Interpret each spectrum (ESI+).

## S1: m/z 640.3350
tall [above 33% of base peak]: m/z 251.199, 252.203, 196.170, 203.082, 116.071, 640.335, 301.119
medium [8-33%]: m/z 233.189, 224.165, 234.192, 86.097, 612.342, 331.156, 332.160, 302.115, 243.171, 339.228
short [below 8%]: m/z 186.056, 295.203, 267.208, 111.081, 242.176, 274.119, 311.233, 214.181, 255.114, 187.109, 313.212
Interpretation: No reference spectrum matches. Formula: undetermined. Mass differences fit CO to 612.342. Fragments with one fitting formula: 116.071 C5H10NO2+, 111.081 C7H11O+, 86.097 C5H12N+. Observed at 350 s.

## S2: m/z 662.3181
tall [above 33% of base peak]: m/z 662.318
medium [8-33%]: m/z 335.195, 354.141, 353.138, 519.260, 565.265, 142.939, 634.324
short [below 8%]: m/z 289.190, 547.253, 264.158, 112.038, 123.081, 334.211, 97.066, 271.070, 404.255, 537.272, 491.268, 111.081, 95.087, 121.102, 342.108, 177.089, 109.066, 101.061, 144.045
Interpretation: Tentative composition C33H45N5NaO8+. Estimated probability 0.57. Observed at 348 s.
Peak assignments: m/z 95.087 C7H11+; m/z 97.066 C6H9O+; m/z 101.061 C5H9O2+; m/z 109.066 C7H9O+; m/z 111.081 C7H11O+; m/z 112.038 C3H7NNaO2+; m/z 121.102 C9H13+; m/z 123.081 C8H11O+; m/z 144.045 C9H6NO+; m/z 177.089 C9H14NaO2+; m/z 264.158 C13H23NNaO3+; m/z 271.070 C12H12N2NaO4+; m/z 342.108 C15H17N3NaO5+; m/z 519.260 C27H36N4NaO5+; m/z 547.253 C28H36N4NaO6+; m/z 565.265 C28H38N4NaO7+; m/z 634.324 C32H45N5NaO7+; m/z 662.318 C33H45N5NaO8+ (precursor)

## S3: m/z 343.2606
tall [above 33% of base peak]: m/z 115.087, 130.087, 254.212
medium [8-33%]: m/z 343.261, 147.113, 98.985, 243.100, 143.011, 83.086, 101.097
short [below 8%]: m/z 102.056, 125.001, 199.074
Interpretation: C18H35N2O4+; most likely C18H34N2O4 as [M+H]+. No structure assigned. Estimated probability 0.81. Observed at 343 s.
Peak assignments: m/z 83.086 C6H11+; m/z 101.097 C6H13O+; m/z 102.056 C4H8NO2+; m/z 115.087 C5H11N2O+; m/z 130.087 C6H12NO2+; m/z 147.113 C6H15N2O2+; m/z 254.212 C15H28NO2+; m/z 343.261 C18H35N2O4+ (precursor)

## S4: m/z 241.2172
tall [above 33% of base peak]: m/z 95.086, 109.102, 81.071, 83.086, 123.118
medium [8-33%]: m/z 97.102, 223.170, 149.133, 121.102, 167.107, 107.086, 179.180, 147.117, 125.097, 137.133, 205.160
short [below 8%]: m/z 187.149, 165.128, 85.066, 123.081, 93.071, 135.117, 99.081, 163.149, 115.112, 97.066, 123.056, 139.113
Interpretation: C15H29O2+; most likely C15H28O2 as [M+H]+. No structure assigned. Estimated probability 0.85. Observed at 345 s.
Peak assignments: m/z 81.071 C6H9+; m/z 83.086 C6H11+; m/z 85.066 C5H9O+; m/z 93.071 C7H9+; m/z 95.086 C7H11+; m/z 97.066 C6H9O+; m/z 97.102 C7H13+; m/z 99.081 C6H11O+; m/z 107.086 C8H11+; m/z 109.102 C8H13+; m/z 115.112 C7H15O+; m/z 121.102 C9H13+; m/z 123.081 C8H11O+; m/z 123.118 C9H15+; m/z 125.097 C8H13O+; m/z 137.133 C10H17+; m/z 139.113 C9H15O+; m/z 163.149 C12H19+; m/z 179.180 C13H23+

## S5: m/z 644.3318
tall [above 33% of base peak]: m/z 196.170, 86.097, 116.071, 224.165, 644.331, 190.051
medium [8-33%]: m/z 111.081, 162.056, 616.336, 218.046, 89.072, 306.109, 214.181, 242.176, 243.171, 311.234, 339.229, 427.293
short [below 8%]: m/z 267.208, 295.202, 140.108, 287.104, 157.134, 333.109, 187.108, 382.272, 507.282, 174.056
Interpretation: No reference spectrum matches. Candidate ion formulas, none certain: C32H46N5O9+, score 0.36. Mass differences fit CO to 616.336. Fragments with one fitting formula: 157.134 C8H17N2O+, 140.108 C8H14NO+, 116.071 C5H10NO2+, 111.081 C7H11O+, 89.072 C3H9N2O+, 86.097 C5H12N+. Observed at 347 s.

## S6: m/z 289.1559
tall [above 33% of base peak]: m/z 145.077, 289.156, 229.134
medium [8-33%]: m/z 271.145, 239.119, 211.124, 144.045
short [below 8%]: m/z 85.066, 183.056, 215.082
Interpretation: C16H21N2O3+; most likely C16H20N2O3 as [M+H]+. No structure assigned. Estimated probability 0.83. Observed at 351 s.
Peak assignments: m/z 85.066 C5H9O+; m/z 144.045 C9H6NO+; m/z 145.077 C9H9N2+; m/z 211.124 C14H15N2+; m/z 215.082 C12H11N2O2+; m/z 229.134 C14H17N2O+; m/z 239.119 C15H15N2O+; m/z 271.145 C16H19N2O2+; m/z 289.156 C16H21N2O3+ (precursor)

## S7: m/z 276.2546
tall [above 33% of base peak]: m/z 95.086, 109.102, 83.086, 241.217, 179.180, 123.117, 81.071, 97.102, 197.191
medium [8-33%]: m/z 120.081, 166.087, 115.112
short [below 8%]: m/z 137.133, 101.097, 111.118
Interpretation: Tentative composition C15H34NO3+. Estimated probability 0.81. Observed at 345 s.
Peak assignments: m/z 81.071 C6H9+; m/z 83.086 C6H11+; m/z 95.086 C7H11+; m/z 97.102 C7H13+; m/z 101.097 C6H13O+; m/z 109.102 C8H13+; m/z 111.118 C8H15+; m/z 115.112 C7H15O+; m/z 123.117 C9H15+; m/z 137.133 C10H17+; m/z 179.180 C13H23+; m/z 197.191 C13H25O+; m/z 241.217 C15H29O2+

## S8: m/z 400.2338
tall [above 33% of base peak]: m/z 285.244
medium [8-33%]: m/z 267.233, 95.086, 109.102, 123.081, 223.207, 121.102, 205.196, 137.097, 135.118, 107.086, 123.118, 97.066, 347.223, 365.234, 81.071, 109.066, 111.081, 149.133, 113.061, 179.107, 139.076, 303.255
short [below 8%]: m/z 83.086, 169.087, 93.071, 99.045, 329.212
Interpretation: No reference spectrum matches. Candidate ion formulas, none certain: C20H34NO7+, score 0.79. The first would be C20H30O7 as [M+NH4]+. Assuming C20H34NO7+: peaks explained: 285.244 C17H33O3+, 267.233 C17H31O2+, 223.207 C15H27O+, 205.196 C15H25+, 179.107 C11H15O2+, 169.087 C9H13O3+, 149.133 C11H17+, 139.076 C8H11O2+, 137.097 C9H13O+, 135.118 C10H15+, 123.118 C9H15+, 123.081 C8H11O+, 121.102 C9H13+, 113.061 C6H9O2+, 111.081 C7H11O+, 109.102 C8H13+, 109.066 C7H9O+, 107.086 C8H11+, 99.045 C5H7O2+, 97.066 C6H9O+, 95.086 C7H11+, 93.071 C7H9+, 83.086 C6H11+, 81.071 C6H9+. Observed at 349 s.

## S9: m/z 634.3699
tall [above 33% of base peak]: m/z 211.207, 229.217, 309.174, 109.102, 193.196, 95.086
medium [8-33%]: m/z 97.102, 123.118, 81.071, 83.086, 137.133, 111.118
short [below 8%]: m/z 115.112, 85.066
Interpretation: C28H60NO10S2+; most likely C14H28O5S as [2M+NH4]+. No structure assigned. This ion alone may not settle the call. Estimated probability 0.78. Observed at 349 s.
Peak assignments: m/z 81.071 C6H9+; m/z 83.086 C6H11+; m/z 85.066 C5H9O+; m/z 95.086 C7H11+; m/z 97.102 C7H13+; m/z 109.102 C8H13+; m/z 111.118 C8H15+; m/z 115.112 C7H15O+; m/z 123.118 C9H15+; m/z 137.133 C10H17+; m/z 193.196 C14H25+; m/z 211.207 C14H27O+; m/z 229.217 C14H29O2+; m/z 309.174 C14H29O5S+

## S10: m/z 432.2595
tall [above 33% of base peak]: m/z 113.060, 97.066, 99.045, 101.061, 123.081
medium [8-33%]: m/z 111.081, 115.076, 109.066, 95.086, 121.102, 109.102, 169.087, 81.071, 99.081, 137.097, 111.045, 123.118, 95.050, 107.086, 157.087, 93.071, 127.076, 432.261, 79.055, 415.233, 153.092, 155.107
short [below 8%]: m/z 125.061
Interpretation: C21H38NO8+; most likely C21H34O8 as [M+NH4]+. No structure assigned. Estimated probability 0.79. Observed at 353 s.
Peak assignments: m/z 79.055 C6H7+; m/z 81.071 C6H9+; m/z 93.071 C7H9+; m/z 95.050 C6H7O+; m/z 95.086 C7H11+; m/z 97.066 C6H9O+; m/z 99.045 C5H7O2+; m/z 99.081 C6H11O+; m/z 101.061 C5H9O2+; m/z 107.086 C8H11+; m/z 109.066 C7H9O+; m/z 109.102 C8H13+; m/z 111.045 C6H7O2+; m/z 111.081 C7H11O+; m/z 113.060 C6H9O2+; m/z 115.076 C6H11O2+; m/z 121.102 C9H13+; m/z 123.081 C8H11O+; m/z 123.118 C9H15+; m/z 125.061 C7H9O2+; m/z 127.076 C7H11O2+; m/z 137.097 C9H13O+; m/z 153.092 C9H13O2+; m/z 155.107 C9H15O2+; m/z 157.087 C8H13O3+; m/z 169.087 C9H13O3+; m/z 432.261 C21H38NO8+ (precursor)

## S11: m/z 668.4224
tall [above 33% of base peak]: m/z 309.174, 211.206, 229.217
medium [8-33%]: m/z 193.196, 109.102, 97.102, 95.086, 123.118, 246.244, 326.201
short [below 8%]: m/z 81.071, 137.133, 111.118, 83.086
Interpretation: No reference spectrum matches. Candidate ion formulas, none certain: C36H62NO8S+, score 0.54; C32H62NO13+, score 0.23. The first would be C36H61NO8S as [M+H]+. Assuming C36H62NO8S+: fragments: 326.201 C14H32NO5S+, 309.174 C14H29O5S+, 246.244 C14H32NO2+, 229.217 C14H29O2+, 211.206 C14H27O+, 193.196 C14H25+, 137.133 C10H17+, 123.118 C9H15+, 111.118 C8H15+, 109.102 C8H13+, 97.102 C7H13+, 95.086 C7H11+, 83.086 C6H11+, 81.071 C6H9+. Observed at 351 s.

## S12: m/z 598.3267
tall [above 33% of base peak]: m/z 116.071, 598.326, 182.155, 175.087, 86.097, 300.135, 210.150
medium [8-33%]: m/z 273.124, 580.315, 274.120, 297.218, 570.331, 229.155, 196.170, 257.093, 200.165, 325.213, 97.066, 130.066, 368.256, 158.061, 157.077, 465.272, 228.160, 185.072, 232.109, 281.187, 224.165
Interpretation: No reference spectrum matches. Candidate ion formulas, none certain: C31H44N5O7+, score 0.21. Mass differences fit H2O to 580.315, CO to 570.331. Fragments with one fitting formula: 157.077 C10H9N2+, 130.066 C9H8N+, 116.071 C5H10NO2+, 97.066 C6H9O+, 86.097 C5H12N+. Observed at 343 s.

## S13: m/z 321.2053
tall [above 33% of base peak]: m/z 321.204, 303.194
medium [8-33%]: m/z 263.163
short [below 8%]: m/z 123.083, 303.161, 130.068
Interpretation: Tentative composition C17H30NaO4+. Estimated probability 0.54. Observed at 354 s.
Peak assignments: m/z 263.163 C14H24NaO3+; m/z 303.194 C17H28NaO3+; m/z 321.204 C17H30NaO4+ (precursor)

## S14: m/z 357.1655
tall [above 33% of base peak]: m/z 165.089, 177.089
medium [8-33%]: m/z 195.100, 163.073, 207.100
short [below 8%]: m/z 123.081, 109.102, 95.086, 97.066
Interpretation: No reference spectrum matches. Formula: undetermined. Fragments with one fitting formula: 123.081 C8H11O+, 109.102 C8H13+, 95.086 C7H11+. Observed at 342 s.

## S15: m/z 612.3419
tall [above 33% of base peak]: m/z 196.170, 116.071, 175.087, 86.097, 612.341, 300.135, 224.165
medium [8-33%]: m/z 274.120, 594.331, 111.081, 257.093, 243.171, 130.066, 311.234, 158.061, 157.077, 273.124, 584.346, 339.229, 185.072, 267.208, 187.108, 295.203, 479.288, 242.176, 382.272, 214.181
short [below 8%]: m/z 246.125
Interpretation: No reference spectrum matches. Candidate ion formulas, none certain: C32H46N5O7+, score 0.50. The first would be C32H45N5O7 as [M+H]+. Assuming C32H46N5O7+: fragments: 594.331 C32H44N5O6+, 584.346 C31H46N5O6+, 479.288 C24H39N4O6+, 382.272 C20H36N3O4+, 339.229 C18H31N2O4+, 311.234 C17H31N2O3+, 300.135 C16H18N3O3+, 295.203 C16H27N2O3+, 274.120 C14H16N3O3+, 273.124 C15H17N2O3+, 267.208 C15H27N2O2+, 257.093 C14H13N2O3+, 246.125 C13H16N3O2+, 243.171 C12H23N2O3+, 242.176 C13H24NO3+, 224.165 C13H22NO2+, 214.181 C12H24NO2+, 196.170 C12H22NO+, 187.108 C8H15N2O3+, 185.072 C11H9N2O+, 175.087 C10H11N2O+, 158.061 C10H8NO+, 157.077 C10H9N2+, 130.066 C9H8N+, 116.071 C5H10NO2+, 111.081 C7H11O+, 86.097 C5H12N+. Mass differences fit H2O to 594.331, CO to 584.346. Observed at 341 s.

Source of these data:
The study covers: Epicoccum, Bacillus
Instrument: Q Exactive
Preparation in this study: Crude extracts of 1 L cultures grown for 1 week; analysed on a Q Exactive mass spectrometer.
Study design: Crude extracts of fungal and bacterial strains isolated from citrus trees under high citrus greening (HLB) pressure were profiled by LC-MS. All strains inhibited Liberibacter crescens in vitro. The design has no replicated comparison groups.
Sample: material: crude extract of culture; time: 1 week
Project: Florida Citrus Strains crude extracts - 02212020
